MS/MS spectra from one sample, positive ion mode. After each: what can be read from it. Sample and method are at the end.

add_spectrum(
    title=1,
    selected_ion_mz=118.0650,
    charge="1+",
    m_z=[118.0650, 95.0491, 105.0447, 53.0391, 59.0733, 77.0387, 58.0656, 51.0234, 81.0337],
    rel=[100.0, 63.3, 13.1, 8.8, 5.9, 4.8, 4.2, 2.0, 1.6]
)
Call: Ion formula probably C8H8N+. Observed at 3.4 min.

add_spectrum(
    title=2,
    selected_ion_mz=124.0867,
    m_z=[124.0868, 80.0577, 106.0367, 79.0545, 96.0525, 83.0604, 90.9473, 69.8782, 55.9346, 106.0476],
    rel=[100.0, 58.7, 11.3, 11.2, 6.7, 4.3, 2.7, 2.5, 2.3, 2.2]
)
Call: Ion formula probably C6H10N3+. This scan alone may not settle the call. Observed at 3.4 min.

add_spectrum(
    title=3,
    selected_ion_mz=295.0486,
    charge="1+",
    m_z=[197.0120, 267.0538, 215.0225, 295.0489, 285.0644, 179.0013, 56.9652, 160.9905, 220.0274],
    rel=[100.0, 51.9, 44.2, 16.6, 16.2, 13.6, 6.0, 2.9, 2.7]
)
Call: Likely metal adduct ion. Confidence 0.83. Observed at 3.5 min.

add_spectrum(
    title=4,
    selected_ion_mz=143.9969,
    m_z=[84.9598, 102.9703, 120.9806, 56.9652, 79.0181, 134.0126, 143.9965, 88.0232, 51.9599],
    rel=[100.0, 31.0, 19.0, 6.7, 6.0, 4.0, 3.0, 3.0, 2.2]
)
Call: Likely inorganic or metal-containing ion. Confidence 0.80. Observed at 4.1 min.

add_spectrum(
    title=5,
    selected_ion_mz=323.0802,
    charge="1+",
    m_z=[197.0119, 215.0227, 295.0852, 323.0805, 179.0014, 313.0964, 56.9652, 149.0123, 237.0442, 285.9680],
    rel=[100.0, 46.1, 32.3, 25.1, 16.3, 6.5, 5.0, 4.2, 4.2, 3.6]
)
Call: Likely metal adduct ion. Confidence 0.71. Observed at 4.2 min.

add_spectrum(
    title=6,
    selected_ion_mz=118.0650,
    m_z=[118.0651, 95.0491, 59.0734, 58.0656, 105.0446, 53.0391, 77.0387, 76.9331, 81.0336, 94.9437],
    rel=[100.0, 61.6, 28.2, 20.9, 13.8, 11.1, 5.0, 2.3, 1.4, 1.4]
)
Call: Ion formula probably C8H8N+. Observed at 4.3 min.

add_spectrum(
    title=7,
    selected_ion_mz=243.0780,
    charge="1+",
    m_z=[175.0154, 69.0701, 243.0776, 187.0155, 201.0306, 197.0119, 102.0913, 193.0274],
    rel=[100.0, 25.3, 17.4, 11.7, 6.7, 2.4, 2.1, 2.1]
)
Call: Ion C11H16O4P+, likely [M+H]+ of C11H15O4P; structure open. Likely class: Organic phosphoric acids and derivatives. Confidence 0.78. Observed at 4.3 min.
Peak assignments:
  243.0776 = precursor
  201.0306 = C8H10O4P+
  187.0155 = C7H8O4P+
  175.0154 = C6H8O4P+
  69.0701 = C5H9+
Candidates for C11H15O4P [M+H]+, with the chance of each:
  0.49 CC1(C)COP(=O)(Oc2ccccc2)OC1
  0.08 CC1(C)CCOP(=O)(Oc2ccccc2)O1
  0.03 CC1CC(C)OP(=O)(Oc2ccccc2)O1
  0.40 something else

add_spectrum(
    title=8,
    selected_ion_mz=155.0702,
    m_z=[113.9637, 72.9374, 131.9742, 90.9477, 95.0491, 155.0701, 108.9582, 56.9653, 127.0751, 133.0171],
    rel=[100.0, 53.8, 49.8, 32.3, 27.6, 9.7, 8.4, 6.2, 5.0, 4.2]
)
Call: Ion formula C8H11O3+; adduct and structure open. Some main peaks are unassigned, so the spectrum may be mixed. Observed at 4.3 min.

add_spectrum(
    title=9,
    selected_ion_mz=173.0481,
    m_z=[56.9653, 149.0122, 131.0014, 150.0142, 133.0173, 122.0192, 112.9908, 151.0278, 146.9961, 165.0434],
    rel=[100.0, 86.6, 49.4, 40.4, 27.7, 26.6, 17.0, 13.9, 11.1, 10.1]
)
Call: Reads as calcium adduct ion (CaC6H13O3+). Confidence 0.76. Observed at 4.4 min.

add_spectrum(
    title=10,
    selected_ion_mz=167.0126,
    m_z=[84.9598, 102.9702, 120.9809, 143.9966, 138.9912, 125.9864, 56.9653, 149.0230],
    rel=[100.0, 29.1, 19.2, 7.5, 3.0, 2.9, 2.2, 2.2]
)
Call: Likely inorganic or metal-containing ion. Confidence 0.80. Observed at 4.4 min.

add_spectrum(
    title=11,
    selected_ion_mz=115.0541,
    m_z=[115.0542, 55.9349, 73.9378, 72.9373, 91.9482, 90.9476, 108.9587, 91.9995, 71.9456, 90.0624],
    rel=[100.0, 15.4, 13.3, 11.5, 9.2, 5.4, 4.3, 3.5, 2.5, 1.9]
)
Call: Likely inorganic or metal-containing ion. Confidence 0.80. Observed at 4.4 min.

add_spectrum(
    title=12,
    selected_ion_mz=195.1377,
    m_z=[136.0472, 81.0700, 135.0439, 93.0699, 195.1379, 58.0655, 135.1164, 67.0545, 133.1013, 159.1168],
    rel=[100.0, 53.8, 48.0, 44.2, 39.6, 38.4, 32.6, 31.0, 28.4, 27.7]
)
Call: Ion formula C12H19O2+; adduct and structure open. Confidence 1.00. Observed at 4.4 min.
Peak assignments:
  195.1379 = precursor
  159.1168 = C12H15+
  135.1164 = C10H15+
  133.1013 = C10H13+
  93.0699 = C7H9+
  81.0700 = C6H9+
  67.0545 = C5H7+

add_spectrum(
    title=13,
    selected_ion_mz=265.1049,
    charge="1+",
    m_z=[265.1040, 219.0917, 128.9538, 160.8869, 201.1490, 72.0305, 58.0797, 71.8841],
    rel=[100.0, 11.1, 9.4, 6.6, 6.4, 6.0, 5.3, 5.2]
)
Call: Ion formula probably C12H18NaO5+. This scan alone may not settle the call. Observed at 4.7 min.

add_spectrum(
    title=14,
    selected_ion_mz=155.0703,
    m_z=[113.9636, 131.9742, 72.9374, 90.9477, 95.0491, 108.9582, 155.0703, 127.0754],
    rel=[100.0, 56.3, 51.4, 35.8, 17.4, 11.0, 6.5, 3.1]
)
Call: Ion formula C8H11O3+; adduct and structure open. Some main peaks are unassigned, so the spectrum may be mixed. Observed at 4.8 min.

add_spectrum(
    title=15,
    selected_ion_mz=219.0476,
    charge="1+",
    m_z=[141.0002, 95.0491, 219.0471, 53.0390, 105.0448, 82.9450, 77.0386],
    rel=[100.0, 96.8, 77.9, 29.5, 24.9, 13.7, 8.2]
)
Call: Likely Diphenylsulfone, O=S(=O)(c1ccccc1)c1ccccc1 (C12H10O2S, [M+H]+). Confidence 0.90. Observed at 4.8 min.
Peak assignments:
  219.0471 = precursor
  141.0002 = C6H5O2S+
  95.0491 = C6H7O+
  77.0386 = C6H5+ phenyl
  53.0390 = C4H5+
Candidates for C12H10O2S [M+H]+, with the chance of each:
  0.90 Diphenylsulfone, O=S(=O)(c1ccccc1)c1ccccc1
  0.10 something else

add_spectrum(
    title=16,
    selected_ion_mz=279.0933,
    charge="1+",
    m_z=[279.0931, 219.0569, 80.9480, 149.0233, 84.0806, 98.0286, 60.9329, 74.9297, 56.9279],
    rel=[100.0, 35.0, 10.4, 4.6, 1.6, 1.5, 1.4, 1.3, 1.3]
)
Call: Ion formula C18H16OP+; adduct and structure open. Observed at 4.8 min.

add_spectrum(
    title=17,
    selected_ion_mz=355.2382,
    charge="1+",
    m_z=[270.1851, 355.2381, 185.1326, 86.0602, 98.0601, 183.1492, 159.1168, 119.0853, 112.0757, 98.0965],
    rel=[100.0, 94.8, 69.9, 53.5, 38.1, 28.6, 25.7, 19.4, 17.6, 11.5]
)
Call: Ion formula probably C22H31N2O2+. Confidence 0.82. Observed at 4.8 min.
Peak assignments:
  355.2381 = precursor
  270.1851 = C18H24NO+
  185.1326 = C14H17+
  183.1492 = C10H19N2O+
  159.1168 = C12H15+
  119.0853 = C9H11+
  112.0757 = C6H10NO+
  98.0965 = C6H12N+
  98.0601 = C5H8NO+
  86.0602 = C4H8NO+

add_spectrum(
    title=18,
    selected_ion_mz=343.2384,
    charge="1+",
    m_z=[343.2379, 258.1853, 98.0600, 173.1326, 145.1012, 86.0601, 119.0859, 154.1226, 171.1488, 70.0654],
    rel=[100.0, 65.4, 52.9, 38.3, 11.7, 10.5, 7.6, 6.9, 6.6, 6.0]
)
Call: Ion formula probably C21H31N2O2+. This scan alone may not settle the call. Confidence 0.78. Observed at 4.8 min.
Peak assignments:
  343.2379 = precursor
  258.1853 = C17H24NO+
  173.1326 = C13H17+
  171.1488 = C9H19N2O+
  154.1226 = C9H16NO+
  145.1012 = C11H13+
  119.0859 = C9H11+
  98.0600 = C5H8NO+
  86.0601 = C4H8NO+
  70.0654 = C4H8N+

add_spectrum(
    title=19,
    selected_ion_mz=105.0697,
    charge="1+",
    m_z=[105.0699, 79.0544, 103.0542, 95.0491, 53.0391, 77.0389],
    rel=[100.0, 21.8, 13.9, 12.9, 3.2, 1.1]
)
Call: Ion formula C8H9+; adduct and structure open. Observed at 5.1 min.

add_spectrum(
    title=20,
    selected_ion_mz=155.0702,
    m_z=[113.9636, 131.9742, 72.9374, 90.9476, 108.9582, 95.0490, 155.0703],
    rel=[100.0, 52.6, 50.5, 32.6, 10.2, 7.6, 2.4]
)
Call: Ion formula C8H11O3+; adduct and structure open. Some main peaks are unassigned, so the spectrum may be mixed. Observed at 5.2 min.

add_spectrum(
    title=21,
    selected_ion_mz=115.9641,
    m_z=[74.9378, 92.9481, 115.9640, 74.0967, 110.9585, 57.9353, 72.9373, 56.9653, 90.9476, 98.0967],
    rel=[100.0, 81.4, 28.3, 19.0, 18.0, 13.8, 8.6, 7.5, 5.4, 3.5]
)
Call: Likely inorganic or metal-containing ion. Confidence 0.80. Observed at 5.2 min.

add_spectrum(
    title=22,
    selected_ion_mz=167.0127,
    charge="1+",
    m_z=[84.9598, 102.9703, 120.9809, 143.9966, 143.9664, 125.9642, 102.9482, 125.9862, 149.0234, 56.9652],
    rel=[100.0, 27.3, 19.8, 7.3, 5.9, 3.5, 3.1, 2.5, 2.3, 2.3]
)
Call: Likely inorganic or metal-containing ion. Confidence 0.80. Observed at 5.4 min.

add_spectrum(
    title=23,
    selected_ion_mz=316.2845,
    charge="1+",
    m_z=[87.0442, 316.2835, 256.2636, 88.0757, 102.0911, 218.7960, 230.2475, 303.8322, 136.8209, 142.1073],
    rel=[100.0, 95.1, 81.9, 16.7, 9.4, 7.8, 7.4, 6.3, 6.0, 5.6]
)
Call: [M+H]+ of C18H37NO3; a weak lead is 2-[dodecyl(2-hydroxyethyl)amino]ethyl acetate, CCCCCCCCCCCCN(CCO)CCOC(C)=O or something close to it. Confidence 0.51. Observed at 5.4 min.
Peak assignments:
  316.2835 = precursor
  256.2636 = C16H34NO+
  230.2475 = C14H32NO+
  102.0911 = C5H12NO+
  88.0757 = C4H10NO+
  87.0442 = C4H7O2+
Candidates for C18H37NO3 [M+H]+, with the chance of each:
  0.35 2-[dodecyl(2-hydroxyethyl)amino]ethyl acetate, CCCCCCCCCCCCN(CCO)CCOC(C)=O
  0.65 something else

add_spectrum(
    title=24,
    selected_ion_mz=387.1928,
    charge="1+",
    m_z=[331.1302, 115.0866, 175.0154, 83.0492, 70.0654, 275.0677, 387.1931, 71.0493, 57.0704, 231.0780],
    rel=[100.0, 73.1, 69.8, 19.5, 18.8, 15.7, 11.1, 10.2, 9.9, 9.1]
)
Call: Ion formula probably C21H27N2O5+. This scan alone may not settle the call. Confidence 0.71. Observed at 5.5 min.
Peak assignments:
  387.1931 = precursor
  331.1302 = C17H19N2O5+
  115.0866 = C5H11N2O+
  83.0492 = C5H7O+
  71.0493 = C4H7O+
  70.0654 = C4H8N+
  57.0704 = C4H9+

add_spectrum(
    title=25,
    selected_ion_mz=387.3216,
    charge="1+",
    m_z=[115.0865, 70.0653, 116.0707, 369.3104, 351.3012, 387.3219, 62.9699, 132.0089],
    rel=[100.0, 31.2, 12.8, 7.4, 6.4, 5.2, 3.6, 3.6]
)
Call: [M+H]+ of C21H42N2O4; a weak lead is 3-hydroxyhexadecanoyl ornithine, CCCCCCCCCCCCCC(O)CC(=O)NC(CCCN)C(=O)O or something close to it. Likely class: Carboxylic acids and derivatives. Confidence 0.56. Observed at 5.6 min.
Peak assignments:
  387.3219 = precursor
  369.3104 = C21H41N2O3+
  351.3012 = C21H39N2O2+
  116.0707 = C5H10NO2+
  115.0865 = C5H11N2O+
  70.0653 = C4H8N+
Candidates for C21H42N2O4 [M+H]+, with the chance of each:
  0.56 3-hydroxyhexadecanoyl ornithine, CCCCCCCCCCCCCC(O)CC(=O)NC(CCCN)C(=O)O
  0.44 something else

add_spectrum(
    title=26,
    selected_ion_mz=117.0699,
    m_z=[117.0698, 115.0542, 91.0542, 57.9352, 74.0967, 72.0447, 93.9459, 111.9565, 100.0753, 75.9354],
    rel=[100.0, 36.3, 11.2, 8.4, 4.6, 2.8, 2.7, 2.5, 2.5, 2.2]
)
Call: Ion formula C9H9+; adduct and structure open. Observed at 5.6 min.

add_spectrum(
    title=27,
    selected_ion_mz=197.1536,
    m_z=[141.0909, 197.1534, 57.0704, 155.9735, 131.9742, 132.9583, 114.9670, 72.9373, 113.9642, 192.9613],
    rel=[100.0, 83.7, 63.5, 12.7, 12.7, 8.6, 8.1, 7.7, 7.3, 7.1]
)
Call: Ion formula C12H21O2+; adduct and structure open. This scan alone may not settle the call. Confidence 0.97. Observed at 5.8 min.
Peak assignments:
  197.1534 = precursor
  141.0909 = C8H13O2+
  57.0704 = C4H9+

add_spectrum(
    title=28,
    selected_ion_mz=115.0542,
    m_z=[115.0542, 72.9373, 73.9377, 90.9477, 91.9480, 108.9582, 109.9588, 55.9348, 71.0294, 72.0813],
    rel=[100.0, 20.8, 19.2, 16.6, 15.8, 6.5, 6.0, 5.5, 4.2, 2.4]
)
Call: Ion formula C9H7+; adduct and structure open. Another ion of the same compound would help confirm this. Observed at 5.8 min.

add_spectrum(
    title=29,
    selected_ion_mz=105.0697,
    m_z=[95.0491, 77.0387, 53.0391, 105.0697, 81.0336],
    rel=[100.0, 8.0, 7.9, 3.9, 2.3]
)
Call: Ion formula C8H9+; adduct and structure open. Some main peaks are unassigned, so the spectrum may be mixed. Observed at 5.8 min.

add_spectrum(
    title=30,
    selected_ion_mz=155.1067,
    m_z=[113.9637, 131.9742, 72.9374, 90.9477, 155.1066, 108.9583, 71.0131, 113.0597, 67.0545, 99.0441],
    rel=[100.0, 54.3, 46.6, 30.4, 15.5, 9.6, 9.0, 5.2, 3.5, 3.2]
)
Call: Ion C9H15O2+, likely [M+H]+ of C9H14O2; structure open. Some main peaks are unassigned, so the spectrum may be mixed. Observed at 6.2 min.

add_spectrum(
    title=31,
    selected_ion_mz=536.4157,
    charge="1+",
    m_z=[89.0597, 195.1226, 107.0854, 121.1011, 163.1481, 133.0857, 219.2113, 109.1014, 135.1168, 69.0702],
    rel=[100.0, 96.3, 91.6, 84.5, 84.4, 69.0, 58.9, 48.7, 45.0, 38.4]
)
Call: Ion C28H58NO8+, likely [M+NH4]+ of C28H54O8; structure open. Confidence 0.76. Observed at 6.2 min.
Peak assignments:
  219.2113 = C16H27+
  195.1226 = C8H19O5+
  163.1481 = C12H19+
  135.1168 = C10H15+
  121.1011 = C9H13+
  109.1014 = C8H13+
  107.0854 = C8H11+
  69.0702 = C5H9+

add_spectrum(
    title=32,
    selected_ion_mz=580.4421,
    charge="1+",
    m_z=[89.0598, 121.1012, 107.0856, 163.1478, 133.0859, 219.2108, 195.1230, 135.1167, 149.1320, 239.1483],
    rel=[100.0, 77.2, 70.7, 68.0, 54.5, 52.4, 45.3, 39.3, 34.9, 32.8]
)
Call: Ion C30H62NO9+, likely [M+NH4]+ of C30H58O9; structure open. Confidence 0.72. Observed at 6.2 min.
Peak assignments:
  239.1483 = C10H23O6+
  219.2108 = C16H27+
  195.1230 = C8H19O5+
  163.1478 = C12H19+
  149.1320 = C11H17+
  135.1167 = C10H15+
  133.0859 = C6H13O3+
  121.1012 = C9H13+
  107.0856 = C8H11+
  89.0598 = C4H9O2+

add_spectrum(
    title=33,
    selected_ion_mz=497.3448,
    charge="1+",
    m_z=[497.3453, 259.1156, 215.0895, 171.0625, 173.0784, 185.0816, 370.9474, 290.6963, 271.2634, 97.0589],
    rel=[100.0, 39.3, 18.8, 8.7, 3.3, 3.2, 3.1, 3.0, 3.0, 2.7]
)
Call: Ion formula probably C26H50NaO7+. Confidence 0.64. Observed at 6.2 min.
Peak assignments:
  497.3453 = precursor
  271.2634 = C17H35O2+
  259.1156 = C10H20NaO6+
  215.0895 = C8H16NaO5+
  185.0816 = C9H13O4+
  173.0784 = C6H14NaO4+
  171.0625 = C6H12NaO4+

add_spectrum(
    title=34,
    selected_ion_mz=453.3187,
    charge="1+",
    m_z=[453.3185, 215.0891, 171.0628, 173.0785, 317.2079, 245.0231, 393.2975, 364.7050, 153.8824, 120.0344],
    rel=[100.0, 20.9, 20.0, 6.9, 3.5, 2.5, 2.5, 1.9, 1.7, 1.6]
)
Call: Ion formula probably C24H46NaO6+. Confidence 0.64. Observed at 6.2 min.
Peak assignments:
  453.3185 = precursor
  393.2975 = C22H42NaO4+
  215.0891 = C8H16NaO5+
  173.0785 = C6H14NaO4+
  171.0628 = C6H12NaO4+

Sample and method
Source given for the study: environmental samples
Instrument: Q Exactive
Study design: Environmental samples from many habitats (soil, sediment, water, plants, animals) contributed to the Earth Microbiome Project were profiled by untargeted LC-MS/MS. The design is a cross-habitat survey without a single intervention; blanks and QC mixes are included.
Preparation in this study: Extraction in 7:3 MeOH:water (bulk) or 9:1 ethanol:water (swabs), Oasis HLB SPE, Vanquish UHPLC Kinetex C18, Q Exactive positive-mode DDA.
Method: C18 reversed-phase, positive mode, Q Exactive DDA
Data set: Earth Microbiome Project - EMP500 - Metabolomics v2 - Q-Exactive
